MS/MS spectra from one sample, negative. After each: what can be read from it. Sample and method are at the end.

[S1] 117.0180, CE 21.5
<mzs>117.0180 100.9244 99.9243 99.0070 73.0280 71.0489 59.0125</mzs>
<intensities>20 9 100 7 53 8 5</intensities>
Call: Likely inorganic or metal-containing ion. Confidence 0.80. The spectrum may be mixed. RT 2268 s.

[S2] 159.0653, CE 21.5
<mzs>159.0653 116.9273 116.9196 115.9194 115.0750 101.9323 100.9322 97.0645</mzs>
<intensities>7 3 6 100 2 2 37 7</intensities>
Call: Likely inorganic or metal-containing ion. Confidence 0.80. The spectrum may be mixed. RT 2266 s.

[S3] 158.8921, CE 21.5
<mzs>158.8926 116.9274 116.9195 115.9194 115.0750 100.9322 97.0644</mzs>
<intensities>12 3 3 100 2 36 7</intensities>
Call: Likely inorganic or metal-containing ion. Confidence 0.80. The spectrum may be mixed. RT 2270 s.

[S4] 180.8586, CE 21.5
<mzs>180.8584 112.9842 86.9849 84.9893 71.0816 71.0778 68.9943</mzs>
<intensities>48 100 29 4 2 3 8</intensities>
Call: Likely inorganic or metal-containing ion. Confidence 0.80. The spectrum may be mixed. RT 2267 s.

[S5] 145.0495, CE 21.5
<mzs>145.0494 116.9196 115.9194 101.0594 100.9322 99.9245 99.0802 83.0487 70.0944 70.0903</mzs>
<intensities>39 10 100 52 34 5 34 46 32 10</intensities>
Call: Likely inorganic or metal-containing ion. This scan alone may not settle the call. Confidence 0.78. The spectrum may be mixed. RT 2272 s.

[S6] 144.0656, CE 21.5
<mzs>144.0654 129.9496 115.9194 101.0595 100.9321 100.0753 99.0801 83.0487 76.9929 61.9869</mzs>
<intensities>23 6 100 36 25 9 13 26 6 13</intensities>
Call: Likely inorganic or metal-containing ion. Confidence 0.80. RT 2275 s.

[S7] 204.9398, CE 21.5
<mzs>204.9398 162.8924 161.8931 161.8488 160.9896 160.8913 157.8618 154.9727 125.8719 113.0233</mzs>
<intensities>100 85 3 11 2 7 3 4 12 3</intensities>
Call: Likely inorganic or metal-containing ion. Confidence 0.80. RT 2266 s.

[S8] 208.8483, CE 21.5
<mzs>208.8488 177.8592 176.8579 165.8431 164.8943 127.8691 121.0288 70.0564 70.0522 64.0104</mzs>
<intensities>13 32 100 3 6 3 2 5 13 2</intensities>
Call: Likely inorganic or metal-containing ion. Confidence 0.80. RT 2273 s.

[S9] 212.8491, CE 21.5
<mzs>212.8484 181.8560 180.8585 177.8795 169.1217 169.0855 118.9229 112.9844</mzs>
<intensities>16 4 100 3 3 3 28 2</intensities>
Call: Likely inorganic or metal-containing ion. Confidence 0.80. RT 2266 s.

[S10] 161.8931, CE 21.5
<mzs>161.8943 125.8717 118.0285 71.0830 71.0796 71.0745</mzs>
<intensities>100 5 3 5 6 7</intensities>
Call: Likely inorganic or metal-containing ion. This scan alone may not settle the call. Confidence 0.78. The spectrum may be mixed. RT 2268 s.

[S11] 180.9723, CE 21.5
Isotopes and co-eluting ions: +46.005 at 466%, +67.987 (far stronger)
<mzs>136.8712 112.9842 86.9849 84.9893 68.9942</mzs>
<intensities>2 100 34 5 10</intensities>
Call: Likely inorganic or metal-containing ion. Confidence 0.80. RT 2272 s.

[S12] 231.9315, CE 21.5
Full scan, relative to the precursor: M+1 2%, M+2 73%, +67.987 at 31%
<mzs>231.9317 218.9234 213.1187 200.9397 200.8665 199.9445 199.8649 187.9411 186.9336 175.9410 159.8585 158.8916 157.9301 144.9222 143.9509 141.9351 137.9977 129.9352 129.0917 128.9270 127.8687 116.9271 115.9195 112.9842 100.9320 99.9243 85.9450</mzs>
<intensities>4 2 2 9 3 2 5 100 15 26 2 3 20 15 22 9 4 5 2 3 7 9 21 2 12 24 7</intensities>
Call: Likely inorganic or metal-containing ion. Confidence 0.80. RT 2274 s.

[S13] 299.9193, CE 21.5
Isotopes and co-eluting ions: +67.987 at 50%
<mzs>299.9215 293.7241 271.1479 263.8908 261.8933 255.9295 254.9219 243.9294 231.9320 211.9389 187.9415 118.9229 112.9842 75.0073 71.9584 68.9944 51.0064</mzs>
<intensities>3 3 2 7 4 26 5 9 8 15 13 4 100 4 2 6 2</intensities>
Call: Likely inorganic or metal-containing ion. Confidence 0.80. RT 2275 s.

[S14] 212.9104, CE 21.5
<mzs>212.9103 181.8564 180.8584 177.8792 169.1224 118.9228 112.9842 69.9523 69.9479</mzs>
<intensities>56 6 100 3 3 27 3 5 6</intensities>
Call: Likely inorganic or metal-containing ion. Confidence 0.80. The spectrum may be mixed. RT 2273 s.

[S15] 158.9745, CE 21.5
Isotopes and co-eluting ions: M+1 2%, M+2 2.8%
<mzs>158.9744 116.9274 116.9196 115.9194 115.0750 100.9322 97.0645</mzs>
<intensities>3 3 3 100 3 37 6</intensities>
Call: Likely inorganic or metal-containing ion. Confidence 0.80. RT 2266 s.

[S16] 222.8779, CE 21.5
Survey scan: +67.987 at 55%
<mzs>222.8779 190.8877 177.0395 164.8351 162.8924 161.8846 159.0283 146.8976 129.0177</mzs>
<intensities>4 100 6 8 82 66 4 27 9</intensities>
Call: Likely inorganic or metal-containing ion. Confidence 0.80. RT 2271 s.

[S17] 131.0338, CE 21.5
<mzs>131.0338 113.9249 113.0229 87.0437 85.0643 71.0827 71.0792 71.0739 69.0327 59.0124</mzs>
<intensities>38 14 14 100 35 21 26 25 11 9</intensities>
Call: Neutral losses: CO2 to 87.0437. No confident formula. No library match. The spectrum may be mixed. RT 2272 s.

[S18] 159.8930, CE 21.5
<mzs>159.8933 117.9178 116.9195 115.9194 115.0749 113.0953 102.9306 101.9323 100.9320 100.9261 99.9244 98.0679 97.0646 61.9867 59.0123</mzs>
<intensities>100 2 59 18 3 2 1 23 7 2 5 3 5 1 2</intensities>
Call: Likely inorganic or metal-containing ion. Confidence 0.80. The spectrum may be mixed. RT 2272 s.

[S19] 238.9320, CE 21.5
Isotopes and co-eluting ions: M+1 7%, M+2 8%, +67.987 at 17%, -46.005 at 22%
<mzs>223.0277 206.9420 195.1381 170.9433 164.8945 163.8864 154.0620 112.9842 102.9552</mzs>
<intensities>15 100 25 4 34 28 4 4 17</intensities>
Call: Likely inorganic or metal-containing ion. Confidence 0.80. RT 2271 s.

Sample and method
Organism or sample type: Solanum lycopersicum
Acquired on: Thermo Q Exactive Plus Orbitrap
Material: roots
Treatment: control (no waterlogging)
Method: C30 reversed phase, negative mode
Extract: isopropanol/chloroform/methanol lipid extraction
Strain: Moneymaker
Sample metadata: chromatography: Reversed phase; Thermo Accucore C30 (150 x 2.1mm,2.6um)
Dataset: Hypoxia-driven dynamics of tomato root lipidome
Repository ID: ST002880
